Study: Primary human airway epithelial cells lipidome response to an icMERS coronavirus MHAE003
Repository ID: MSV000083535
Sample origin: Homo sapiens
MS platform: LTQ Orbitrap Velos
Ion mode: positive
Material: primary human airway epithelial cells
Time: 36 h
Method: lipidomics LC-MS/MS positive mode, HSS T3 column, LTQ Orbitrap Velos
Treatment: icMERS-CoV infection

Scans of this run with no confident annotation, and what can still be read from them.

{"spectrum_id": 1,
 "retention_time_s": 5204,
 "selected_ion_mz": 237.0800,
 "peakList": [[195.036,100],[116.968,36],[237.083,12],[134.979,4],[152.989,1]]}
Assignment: Reads as calcium adduct ion (CaC8H21O3S+).

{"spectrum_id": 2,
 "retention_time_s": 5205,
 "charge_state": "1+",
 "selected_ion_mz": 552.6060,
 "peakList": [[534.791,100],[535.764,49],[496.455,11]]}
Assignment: Tentative composition C37H78NO+. A better scan would help confirm this.

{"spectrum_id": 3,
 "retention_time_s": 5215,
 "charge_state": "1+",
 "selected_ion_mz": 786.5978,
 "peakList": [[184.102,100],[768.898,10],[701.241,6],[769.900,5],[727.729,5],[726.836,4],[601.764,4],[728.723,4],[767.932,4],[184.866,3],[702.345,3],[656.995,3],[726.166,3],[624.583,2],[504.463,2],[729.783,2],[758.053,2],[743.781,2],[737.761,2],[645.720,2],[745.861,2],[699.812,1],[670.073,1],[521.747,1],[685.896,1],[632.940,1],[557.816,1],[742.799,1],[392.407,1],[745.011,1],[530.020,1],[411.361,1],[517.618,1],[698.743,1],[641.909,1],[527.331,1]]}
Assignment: Tentative composition C44H85NO8P+. Class: Glycerophospholipids.

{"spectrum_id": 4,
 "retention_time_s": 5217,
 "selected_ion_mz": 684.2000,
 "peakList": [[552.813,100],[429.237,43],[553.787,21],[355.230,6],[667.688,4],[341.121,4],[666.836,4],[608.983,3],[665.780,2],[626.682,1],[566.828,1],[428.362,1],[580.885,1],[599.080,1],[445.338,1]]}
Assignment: Reads as siloxane background ion. A better scan would help confirm this.

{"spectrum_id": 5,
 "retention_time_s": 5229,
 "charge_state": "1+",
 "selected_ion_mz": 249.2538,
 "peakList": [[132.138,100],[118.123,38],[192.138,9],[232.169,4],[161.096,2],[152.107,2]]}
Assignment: Fragments with one fitting formula: 132.138 C7H18NO+, 118.123 C6H16NO+. No formula scored well. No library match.

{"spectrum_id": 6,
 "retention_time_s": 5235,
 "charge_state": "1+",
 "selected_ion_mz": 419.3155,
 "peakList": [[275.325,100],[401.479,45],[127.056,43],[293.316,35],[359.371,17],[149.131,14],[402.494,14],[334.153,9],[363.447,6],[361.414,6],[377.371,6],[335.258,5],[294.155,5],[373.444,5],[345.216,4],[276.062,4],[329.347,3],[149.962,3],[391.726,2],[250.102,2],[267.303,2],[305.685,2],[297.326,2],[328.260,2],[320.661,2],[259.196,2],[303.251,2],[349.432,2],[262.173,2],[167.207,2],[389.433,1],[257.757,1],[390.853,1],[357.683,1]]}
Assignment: Tentative composition C26H43O4+. A better scan would help confirm this. Some main peaks are unassigned, so the spectrum may be mixed.

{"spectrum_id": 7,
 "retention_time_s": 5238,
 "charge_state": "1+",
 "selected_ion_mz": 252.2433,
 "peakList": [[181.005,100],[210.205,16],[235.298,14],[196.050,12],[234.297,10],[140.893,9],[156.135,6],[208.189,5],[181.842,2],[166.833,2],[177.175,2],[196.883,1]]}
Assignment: The ion is C15H30N3+. A better scan would help confirm this. Some main peaks are unassigned, so the spectrum may be mixed.

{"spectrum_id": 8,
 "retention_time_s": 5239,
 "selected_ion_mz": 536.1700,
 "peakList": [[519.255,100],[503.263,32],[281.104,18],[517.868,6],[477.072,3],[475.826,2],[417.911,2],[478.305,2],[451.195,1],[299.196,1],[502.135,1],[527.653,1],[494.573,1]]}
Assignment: Reads as siloxane background ion. A better scan would help confirm this.
